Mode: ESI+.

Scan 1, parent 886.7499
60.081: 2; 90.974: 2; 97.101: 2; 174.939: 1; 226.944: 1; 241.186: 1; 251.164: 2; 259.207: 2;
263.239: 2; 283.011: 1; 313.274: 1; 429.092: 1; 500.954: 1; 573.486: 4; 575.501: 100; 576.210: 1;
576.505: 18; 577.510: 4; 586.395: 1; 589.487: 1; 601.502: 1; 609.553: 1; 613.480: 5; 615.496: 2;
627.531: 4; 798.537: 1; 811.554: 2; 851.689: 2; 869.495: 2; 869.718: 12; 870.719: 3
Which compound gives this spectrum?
Tentative composition C55H100NO7+.
Assigned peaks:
  575.501 C37H67O4+
  613.480 C39H65O5+
  627.531 C41H71O4+
  869.718 C55H97O7+ (NH3 lost)

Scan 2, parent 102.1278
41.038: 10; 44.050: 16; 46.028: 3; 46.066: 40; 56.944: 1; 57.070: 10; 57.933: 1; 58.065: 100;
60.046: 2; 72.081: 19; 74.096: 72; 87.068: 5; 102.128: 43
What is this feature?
[M+H]+ of C6H15N, probably Triethylamine, CCN(CC)CC. Likely class: Organonitrogen compounds.
Structure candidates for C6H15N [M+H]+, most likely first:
  Triethylamine, CCN(CC)CC: 0.80
  something else: 0.20
Assigned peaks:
  41.038 C3H5+ (C3H11N lost)
  44.050 C2H6N+ (C4H10 lost)
  46.066 C2H8N+ (C4H8 lost)
  57.070 C4H9+ (C2H7N lost)
  58.065 C3H8N+ (C3H8 lost)
  72.081 C4H10N+ (C2H6 lost)
  74.096 C4H12N+ (C2H4 lost)
  102.128 precursor

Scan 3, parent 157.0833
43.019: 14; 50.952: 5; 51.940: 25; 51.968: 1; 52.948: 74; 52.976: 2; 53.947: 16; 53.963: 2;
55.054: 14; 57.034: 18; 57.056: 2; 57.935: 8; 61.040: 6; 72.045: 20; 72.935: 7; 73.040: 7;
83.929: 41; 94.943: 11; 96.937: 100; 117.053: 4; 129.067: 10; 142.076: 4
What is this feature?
Reads as inorganic or metal-containing ion.

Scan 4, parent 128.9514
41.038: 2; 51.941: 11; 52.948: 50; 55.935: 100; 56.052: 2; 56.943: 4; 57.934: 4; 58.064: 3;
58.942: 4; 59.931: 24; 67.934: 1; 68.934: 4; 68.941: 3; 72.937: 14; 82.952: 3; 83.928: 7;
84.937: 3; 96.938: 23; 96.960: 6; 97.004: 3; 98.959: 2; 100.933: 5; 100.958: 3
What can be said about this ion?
Reads as inorganic or metal-containing ion.

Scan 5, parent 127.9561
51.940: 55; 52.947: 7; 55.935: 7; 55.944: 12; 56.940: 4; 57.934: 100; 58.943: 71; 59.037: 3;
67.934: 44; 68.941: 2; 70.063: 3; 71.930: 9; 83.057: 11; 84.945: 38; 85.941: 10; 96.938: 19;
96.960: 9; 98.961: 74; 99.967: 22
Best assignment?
Reads as inorganic or metal-containing ion.

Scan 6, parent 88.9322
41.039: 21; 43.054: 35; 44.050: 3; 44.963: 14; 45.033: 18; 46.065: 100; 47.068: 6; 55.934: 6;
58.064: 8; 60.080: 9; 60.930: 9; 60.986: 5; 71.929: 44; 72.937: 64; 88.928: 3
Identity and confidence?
Reads as iron adduct ion (FeHO2+).

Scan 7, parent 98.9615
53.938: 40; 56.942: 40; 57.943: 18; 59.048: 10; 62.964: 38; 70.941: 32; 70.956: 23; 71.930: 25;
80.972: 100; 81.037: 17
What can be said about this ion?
Reads as inorganic or metal-containing ion.

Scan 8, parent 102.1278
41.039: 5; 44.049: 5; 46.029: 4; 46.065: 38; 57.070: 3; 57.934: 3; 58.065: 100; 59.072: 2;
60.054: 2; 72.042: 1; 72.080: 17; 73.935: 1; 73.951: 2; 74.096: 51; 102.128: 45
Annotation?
[M+H]+ of C6H15N, probably Triethylamine, CCN(CC)CC. Likely class: Organonitrogen compounds.
Structure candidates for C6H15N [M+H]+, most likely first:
  Triethylamine, CCN(CC)CC: 0.80
  something else: 0.20
Assigned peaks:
  41.039 C3H5+ (C3H11N lost)
  44.049 C2H6N+ (C4H10 lost)
  46.065 C2H8N+ (C4H8 lost)
  58.065 C3H8N+ (C3H8 lost)
  72.080 C4H10N+ (C2H6 lost)
  74.096 C4H12N+ (C2H4 lost)
  102.128 precursor

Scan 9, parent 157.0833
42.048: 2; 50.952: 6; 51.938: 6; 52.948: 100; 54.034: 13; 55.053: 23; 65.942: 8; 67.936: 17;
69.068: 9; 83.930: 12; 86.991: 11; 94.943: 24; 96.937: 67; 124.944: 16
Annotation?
Reads as inorganic or metal-containing ion.

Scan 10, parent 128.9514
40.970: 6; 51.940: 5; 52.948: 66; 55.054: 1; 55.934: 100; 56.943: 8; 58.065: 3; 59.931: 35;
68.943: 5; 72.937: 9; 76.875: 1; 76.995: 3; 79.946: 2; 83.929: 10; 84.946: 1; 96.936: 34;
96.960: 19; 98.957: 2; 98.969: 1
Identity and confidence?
Reads as inorganic or metal-containing ion.

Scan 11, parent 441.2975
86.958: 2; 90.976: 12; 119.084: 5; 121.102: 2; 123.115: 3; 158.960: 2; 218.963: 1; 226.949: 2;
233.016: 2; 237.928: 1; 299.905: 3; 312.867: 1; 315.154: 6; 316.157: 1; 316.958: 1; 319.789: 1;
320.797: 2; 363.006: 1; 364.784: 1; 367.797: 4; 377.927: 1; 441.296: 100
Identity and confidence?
Tentative composition C26H42NaO4+. The call may need more than this one scan.

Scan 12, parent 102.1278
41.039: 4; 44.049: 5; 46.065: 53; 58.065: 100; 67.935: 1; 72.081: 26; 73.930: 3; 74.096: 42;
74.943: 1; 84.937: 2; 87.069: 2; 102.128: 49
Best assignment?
[M+H]+ of C6H15N, probably Triethylamine, CCN(CC)CC. Likely class: Organonitrogen compounds.
Structure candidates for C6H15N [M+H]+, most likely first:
  Triethylamine, CCN(CC)CC: 0.80
  something else: 0.20
Assigned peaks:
  41.039 C3H5+ (C3H11N lost)
  44.049 C2H6N+ (C4H10 lost)
  46.065 C2H8N+ (C4H8 lost)
  58.065 C3H8N+ (C3H8 lost)
  72.081 C4H10N+ (C2H6 lost)
  74.096 C4H12N+ (C2H4 lost)
  102.128 precursor

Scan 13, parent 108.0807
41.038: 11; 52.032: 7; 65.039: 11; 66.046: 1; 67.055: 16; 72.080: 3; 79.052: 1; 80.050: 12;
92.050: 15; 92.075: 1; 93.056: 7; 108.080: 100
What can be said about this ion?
Tentative composition C7H10N+. The call may need more than this one scan.
Assigned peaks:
  41.038 C3H5+ (C4H5N lost)
  65.039 C5H5+ (C2H5N lost)
  67.055 C5H7+ (C2H3N lost)
  80.050 C5H6N+ (C2H4 lost)
  108.080 precursor

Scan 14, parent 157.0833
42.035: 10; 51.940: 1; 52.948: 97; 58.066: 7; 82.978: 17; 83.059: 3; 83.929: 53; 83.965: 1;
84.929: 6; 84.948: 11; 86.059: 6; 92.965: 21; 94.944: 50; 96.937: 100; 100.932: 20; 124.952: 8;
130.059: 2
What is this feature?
Reads as inorganic or metal-containing ion.

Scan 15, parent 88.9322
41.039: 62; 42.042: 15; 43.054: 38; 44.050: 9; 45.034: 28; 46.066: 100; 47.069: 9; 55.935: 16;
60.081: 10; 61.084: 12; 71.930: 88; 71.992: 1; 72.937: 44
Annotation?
Reads as iron adduct ion (FeHO2+).

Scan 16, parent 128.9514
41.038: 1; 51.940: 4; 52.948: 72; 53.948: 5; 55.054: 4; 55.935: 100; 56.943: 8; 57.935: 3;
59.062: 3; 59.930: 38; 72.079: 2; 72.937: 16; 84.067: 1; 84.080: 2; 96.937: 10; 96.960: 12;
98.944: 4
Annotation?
Reads as inorganic or metal-containing ion.

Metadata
Organism or sample type: Homo sapiens
Mass spectrometer: 6545 Q-TOF LC/MS
Data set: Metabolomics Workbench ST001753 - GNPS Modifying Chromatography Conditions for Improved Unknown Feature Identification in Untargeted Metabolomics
Keywords: GNPS
MassIVE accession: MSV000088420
